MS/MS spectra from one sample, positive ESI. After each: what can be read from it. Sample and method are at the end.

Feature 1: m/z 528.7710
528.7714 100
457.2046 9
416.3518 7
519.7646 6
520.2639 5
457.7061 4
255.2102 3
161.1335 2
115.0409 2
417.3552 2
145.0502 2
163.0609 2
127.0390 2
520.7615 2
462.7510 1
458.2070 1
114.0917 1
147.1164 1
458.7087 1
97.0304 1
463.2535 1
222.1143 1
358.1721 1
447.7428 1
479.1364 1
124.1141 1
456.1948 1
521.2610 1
By mass alone: 161.1335 C12H17+, 147.1164 C11H15+. RT = 192 s

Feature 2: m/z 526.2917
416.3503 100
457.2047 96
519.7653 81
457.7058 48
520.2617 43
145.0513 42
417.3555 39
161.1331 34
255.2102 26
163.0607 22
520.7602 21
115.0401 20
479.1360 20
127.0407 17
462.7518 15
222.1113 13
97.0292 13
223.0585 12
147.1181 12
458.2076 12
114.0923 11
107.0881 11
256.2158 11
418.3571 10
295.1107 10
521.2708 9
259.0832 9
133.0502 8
By mass alone: 161.1331 C12H17+, 114.0923 C6H12NO+, 97.0292 C5H5O2+. RT = 193 s

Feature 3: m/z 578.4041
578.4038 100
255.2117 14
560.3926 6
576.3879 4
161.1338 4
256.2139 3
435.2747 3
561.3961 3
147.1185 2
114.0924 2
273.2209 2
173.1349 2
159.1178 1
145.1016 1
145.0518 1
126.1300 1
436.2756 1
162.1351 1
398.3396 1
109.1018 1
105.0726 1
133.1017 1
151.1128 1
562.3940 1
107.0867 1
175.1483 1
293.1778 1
[M+H]+ of C33H55NO7; probably CC1CCC2(NC1)OC1CC3C4CCC5CC(OC6OC(CO)C(O)C(O)C6O)CCC5(C)C4CCC3(C)C1C2C or a near isomer. RT = 193 s.
Ranked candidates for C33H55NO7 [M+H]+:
- 70% CC1CCC2(NC1)OC1CC3C4CCC5CC(OC6OC(CO)C(O)C(O)C6O)CCC5(C)C4CCC3(C)C1C2C
- 30% none of these
Peaks:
- 109.1018 C8H13+
- 114.0924 C6H12NO+
- 133.1017 C10H13+
- 145.1016 C11H13+
- 151.1128 C10H15O+
- 159.1178 C12H15+
- 255.2117 C19H27+
- 273.2209 C19H29O+
- 398.3396 C27H44NO+
- 435.2747 C25H39O6+
- 560.3926 C33H54NO6+ (H2O lost)
- 578.4038 C33H56NO7+ precursor

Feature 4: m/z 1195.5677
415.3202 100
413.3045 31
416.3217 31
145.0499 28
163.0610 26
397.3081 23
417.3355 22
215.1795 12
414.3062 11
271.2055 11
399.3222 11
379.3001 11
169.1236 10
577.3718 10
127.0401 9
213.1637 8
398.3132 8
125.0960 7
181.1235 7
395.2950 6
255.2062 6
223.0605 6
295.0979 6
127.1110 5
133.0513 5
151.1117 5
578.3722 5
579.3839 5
Tentatively CC(CCC1(O)OC2CC3C4CC=C5CC(OC6OC(CO)C(OC7OC(CO)C(O)C(OC8OCC(O)C(O)C8O)C7OC7OC(CO)C(O)C(O)C7O)C(O)C6O)CCC5(C)C4CCC3(C)C2C1C)COC1OC(CO)C(O)C(O)C1O or a related isomer (C56H92O28, [M+H-H2O]+). RT = 200 s.
Peaks:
- 125.0960 C8H13O+
- 127.0401 C6H7O3+
- 127.1110 C8H15O+
- 145.0499 C6H9O4+
- 151.1117 C10H15O+
- 163.0610 C6H11O5+
- 169.1236 C10H17O2+
- 181.1235 C11H17O2+
- 213.1637 C16H21+
- 215.1795 C16H23+
- 223.0605 C11H11O5+
- 271.2055 C19H27O+
- 295.0979 C18H15O4+
- 379.3001 C27H39O+
- 395.2950 C27H39O2+
- 397.3081 C27H41O2+
- 399.3222 C27H43O2+
- 413.3045 C27H41O3+
- 415.3202 C27H43O3+
- 417.3355 C27H45O3+

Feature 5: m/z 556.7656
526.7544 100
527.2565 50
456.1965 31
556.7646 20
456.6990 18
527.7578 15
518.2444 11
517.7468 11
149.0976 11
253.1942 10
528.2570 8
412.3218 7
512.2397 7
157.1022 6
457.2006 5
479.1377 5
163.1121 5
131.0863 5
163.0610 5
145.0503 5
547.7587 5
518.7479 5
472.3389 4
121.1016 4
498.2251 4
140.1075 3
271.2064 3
Mass differences fit CH2O to 526.7544. By mass alone: 157.1022 C12H13+. RT = 201 s

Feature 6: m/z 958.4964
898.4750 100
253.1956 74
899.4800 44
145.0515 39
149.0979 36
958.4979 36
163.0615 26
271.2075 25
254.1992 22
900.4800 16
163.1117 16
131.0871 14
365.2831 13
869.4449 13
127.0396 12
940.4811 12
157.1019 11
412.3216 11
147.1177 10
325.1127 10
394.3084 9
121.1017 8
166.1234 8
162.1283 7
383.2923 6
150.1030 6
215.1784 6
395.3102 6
Ion formula probably C47H76NO19+. RT = 202 s.
Peaks:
- 121.1017 C9H13+
- 127.0396 C6H7O3+
- 147.1177 C11H15+
- 157.1019 C12H13+
- 162.1283 C11H16N+
- 163.1117 C11H15O+
- 166.1234 C10H16NO+
- 215.1784 C16H23+
- 253.1956 C19H25+
- 271.2075 C19H27O+
- 325.1127 C12H21O10+
- 365.2831 C26H37O+
- 383.2923 C26H39O2+
- 394.3084 C27H40NO+
- 412.3216 C27H42NO2+
- 898.4750 C45H72NO17+ (C2H4O2 lost)
- 958.4979 C47H76NO19+ precursor

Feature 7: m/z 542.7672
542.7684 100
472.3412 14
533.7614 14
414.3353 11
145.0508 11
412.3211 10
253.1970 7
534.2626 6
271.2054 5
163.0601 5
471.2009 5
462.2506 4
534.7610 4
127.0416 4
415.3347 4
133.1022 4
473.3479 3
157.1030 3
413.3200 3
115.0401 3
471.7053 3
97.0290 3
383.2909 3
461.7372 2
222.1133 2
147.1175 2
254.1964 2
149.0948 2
By mass alone: 147.1175 C11H15+, 133.1022 C10H13+. RT = 202 s

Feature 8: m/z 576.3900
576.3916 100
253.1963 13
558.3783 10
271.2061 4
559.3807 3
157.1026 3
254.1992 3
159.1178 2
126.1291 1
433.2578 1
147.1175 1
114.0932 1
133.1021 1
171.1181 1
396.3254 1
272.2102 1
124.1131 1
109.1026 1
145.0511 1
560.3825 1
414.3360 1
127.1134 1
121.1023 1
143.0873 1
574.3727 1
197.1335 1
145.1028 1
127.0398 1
Tentatively 3beta-{O-glucopyranosyloxy}-22alphaN-spirosol-5-ene, CC1CCC2(NC1)OC1CC3C4CC=C5CC(OC6OC(CO)C(O)C(O)C6O)CCC5(C)C4CCC3(C)C1C2C or a related isomer (C33H53NO7, [M+H]+). RT = 203 s.
Ranked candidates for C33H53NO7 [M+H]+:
- 57% 3beta-{O-glucopyranosyloxy}-22alphaN-spirosol-5-ene, CC1CCC2(NC1)OC1CC3C4CC=C5CC(OC6OC(CO)C(O)C(O)C6O)CCC5(C)C4CCC3(C)C1C2C
- 43% none of these
Peaks:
- 121.1023 C9H13+
- 124.1131 C8H14N+
- 133.1021 C10H13+
- 147.1175 C11H15+
- 159.1178 C12H15+
- 171.1181 C13H15+
- 197.1335 C15H17+
- 253.1963 C19H25+
- 271.2061 C19H27O+
- 396.3254 C27H42NO+
- 414.3360 C27H44NO2+
- 433.2578 C25H37O6+
- 558.3783 C33H52NO6+ (H2O lost)
- 576.3916 C33H54NO7+ precursor

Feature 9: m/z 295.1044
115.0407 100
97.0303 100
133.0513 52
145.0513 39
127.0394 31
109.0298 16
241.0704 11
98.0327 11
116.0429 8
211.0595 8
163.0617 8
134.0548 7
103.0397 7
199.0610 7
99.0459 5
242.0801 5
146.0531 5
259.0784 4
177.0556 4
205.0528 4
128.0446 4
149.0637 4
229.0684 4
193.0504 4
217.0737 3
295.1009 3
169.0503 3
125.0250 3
Ion formula probably C11H19O9+. May be an in-source fragment. Much of the strong signal is not assigned to this ion. RT = 206 s

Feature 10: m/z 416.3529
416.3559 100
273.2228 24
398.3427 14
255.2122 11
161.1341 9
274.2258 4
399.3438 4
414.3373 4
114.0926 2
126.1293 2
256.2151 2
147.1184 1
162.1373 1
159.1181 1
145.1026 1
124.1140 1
Tentatively Tomatidine, CC1CCC2(NC1)OC1CC3C4CCC5CC(O)CCC5(C)C4CCC3(C)C1C2C or a related isomer (C27H45NO2, [M+H]+). This scan alone may not settle the call. RT = 207 s.
Ranked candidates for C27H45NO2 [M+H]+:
- 27% Tomatidine, CC1CCC2(NC1)OC1CC3C4CCC5CC(O)CCC5(C)C4CCC3(C)C1C2C
- 3% CC1=C(CCC(C)CN)OC2CC3C4CCC5CC(O)CCC5(C)C4CCC3(C)C12
- 70% none of these
Peaks:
- 114.0926 C6H12NO+
- 255.2122 C19H27+
- 273.2228 C19H29O+
- 398.3427 C27H44NO+ (H2O lost)
- 416.3559 C27H46NO2+ precursor

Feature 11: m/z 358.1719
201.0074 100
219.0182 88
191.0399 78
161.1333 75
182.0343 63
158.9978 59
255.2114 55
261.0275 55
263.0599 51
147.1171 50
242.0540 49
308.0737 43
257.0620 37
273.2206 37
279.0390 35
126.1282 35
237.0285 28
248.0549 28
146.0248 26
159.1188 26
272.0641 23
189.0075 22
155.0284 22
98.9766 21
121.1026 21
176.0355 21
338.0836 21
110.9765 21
By mass alone: 161.1333 C12H17+, 147.1171 C11H15+, 126.1282 C8H16N+. RT = 212 s

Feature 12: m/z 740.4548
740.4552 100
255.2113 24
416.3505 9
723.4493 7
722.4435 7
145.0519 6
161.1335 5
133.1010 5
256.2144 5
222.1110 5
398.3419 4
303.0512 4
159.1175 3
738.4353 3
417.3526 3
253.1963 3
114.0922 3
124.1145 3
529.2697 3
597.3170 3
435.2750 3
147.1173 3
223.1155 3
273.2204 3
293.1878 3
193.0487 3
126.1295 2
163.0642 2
Ion C39H66NO12+, likely [M+H]+ of C39H65NO12; structure open. RT = 213 s.
Ranked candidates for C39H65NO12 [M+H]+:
- 30% gamma-Tomatine, CC1CCC2(NC1)OC1CC3C4CCC5CC(OC6OC(CO)C(OC7OC(CO)C(O)C(O)C7O)C(O)C6O)CCC5(C)C4CCC3(C)C1C2C
- 4% CC1CCC2(NC1)OC1CC3C4CCC5CC(OC6OC(CO)C(O)C(O)C6OC6OC(CO)C(O)C(O)C6O)CCC5(C)C4CCC3(C)C1C2C (in silico)
- 66% none of these
Peaks:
- 114.0922 C6H12NO+
- 133.1010 C10H13+
- 147.1173 C11H15+
- 159.1175 C12H15+
- 161.1335 C12H17+
- 193.0487 C10H9O4+
- 222.1110 C12H16NO3+
- 253.1963 C19H25+
- 255.2113 C19H27+
- 273.2204 C19H29O+
- 293.1878 C21H25O+
- 303.0512 C15H11O7+
- 398.3419 C27H44NO+
- 416.3505 C27H46NO2+
- 435.2750 C25H39O6+
- 722.4435 C39H64NO11+ (H2O lost)
- 740.4552 C39H66NO12+ precursor

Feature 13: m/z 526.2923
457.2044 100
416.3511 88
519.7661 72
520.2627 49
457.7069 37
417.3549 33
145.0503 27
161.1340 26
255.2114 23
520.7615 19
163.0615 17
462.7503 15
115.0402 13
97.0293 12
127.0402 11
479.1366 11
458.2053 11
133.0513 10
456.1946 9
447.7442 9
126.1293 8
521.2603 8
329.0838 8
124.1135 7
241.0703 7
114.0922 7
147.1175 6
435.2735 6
By mass alone: 147.1175 C11H15+, 114.0922 C6H12NO+, 97.0293 C5H5O2+. RT = 214 s

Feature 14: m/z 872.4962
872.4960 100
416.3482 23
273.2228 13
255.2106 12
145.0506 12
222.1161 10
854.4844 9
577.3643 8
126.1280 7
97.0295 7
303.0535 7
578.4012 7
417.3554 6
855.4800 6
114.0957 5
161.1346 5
Ion C44H74NO16+, likely [M+H]+ of C44H73NO16; structure open. Class: Steroids and steroid derivatives. RT = 216 s.
Ranked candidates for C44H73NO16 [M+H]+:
- 7% CC1CCC2(NC1)OC1CC3C4CCC5CC(OC6OC(CO)C(OC7OC(CO)C(O)C(O)C7OC7OCC(O)C(O)C7O)C(O)C6O)CCC5(C)C4CCC3(C)C1C2C
- 3% CC1CCC2(NC1)OC1CC3C4CCC5CC(OC6OC(CO)C(O)C(OC7OCC(O)C(O)C7O)C6OC6OC(CO)C(O)C(O)C6O)CCC5(C)C4CCC3(C)C1C2C (in silico)
- 90% none of these
Peaks:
- 97.0295 C5H5O2+
- 126.1280 C8H16N+
- 145.0506 C6H9O4+
- 255.2106 C19H27+
- 273.2228 C19H29O+
- 303.0535 C8H15O12+
- 417.3554 C24H49O5+
- 854.4844 C44H72NO15+ (H2O lost)
- 855.4800 C44H71O16+ (NH3 lost)
- 872.4960 C44H74NO16+ precursor

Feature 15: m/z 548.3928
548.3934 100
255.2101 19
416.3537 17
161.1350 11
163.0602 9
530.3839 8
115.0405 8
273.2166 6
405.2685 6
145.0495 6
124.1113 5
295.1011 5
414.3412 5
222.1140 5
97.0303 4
Ion C32H54NO6+, likely [M+H]+ of C32H53NO6; structure open. RT = 217 s.
Ranked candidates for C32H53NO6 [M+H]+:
- 14% CC1CCC2(NC1)OC1CC3C4CCC5CC(OC6OCC(O)C(O)C6O)CCC5(C)C4CCC3(C)C1C2C (in silico)
- 86% none of these
Peaks:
- 124.1113 C8H14N+
- 145.0495 C6H9O4+
- 163.0602 C6H11O5+
- 222.1140 C12H16NO3+
- 255.2101 C19H27+
- 416.3537 C27H46NO2+
- 530.3839 C32H52NO5+ (H2O lost)
- 548.3934 C32H54NO6+ precursor

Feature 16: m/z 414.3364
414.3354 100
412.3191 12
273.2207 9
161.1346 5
Ion formula C27H44NO2+; adduct and structure open. RT = 228 s

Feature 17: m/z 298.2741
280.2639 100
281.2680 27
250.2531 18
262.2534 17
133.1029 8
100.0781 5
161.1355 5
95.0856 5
Tentatively the lipid SPB 18:2;O2 (C18H35NO2, [M+H]+). RT = 311 s.
Peaks:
- 95.0856 C7H11+
- 250.2531 C17H32N+ (CH4O2 lost)
- 262.2534 C18H32N+ (2 H2O lost)
- 280.2639 C18H34NO+ (H2O lost)

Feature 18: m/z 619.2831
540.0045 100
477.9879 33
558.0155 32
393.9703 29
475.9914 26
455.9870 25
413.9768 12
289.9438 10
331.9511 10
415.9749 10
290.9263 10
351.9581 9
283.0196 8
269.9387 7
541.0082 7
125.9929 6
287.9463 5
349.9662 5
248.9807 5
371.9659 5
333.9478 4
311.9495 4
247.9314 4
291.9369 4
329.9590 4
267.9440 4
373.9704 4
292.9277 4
Ion formula C27H49NaO12P+; adduct and structure open. This scan alone may not settle the call. Much of the strong signal is not assigned to this ion. RT = 319 s

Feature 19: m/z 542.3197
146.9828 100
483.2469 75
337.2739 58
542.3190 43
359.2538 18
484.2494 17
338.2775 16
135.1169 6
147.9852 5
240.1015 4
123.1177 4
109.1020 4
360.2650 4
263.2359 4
Ion C26H50NNaO7P+, likely [M+Na]+ of C26H50NO7P; structure open. RT = 330 s.
Peaks:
- 109.1020 C8H13+
- 123.1177 C9H15+
- 135.1169 C10H15+
- 240.1015 C15H14NO2+
- 359.2538 C21H36NaO3+
- 483.2469 C23H41NaO7P+ (C3H9N lost)
- 542.3190 C26H50NNaO7P+ precursor

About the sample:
Sample origin: Solanum lycopersicum
Instrument: maXis
Run details: material: petiole; method: maXis QTOF, C18, positive mode
Data set: 3D Nightshade MaXis
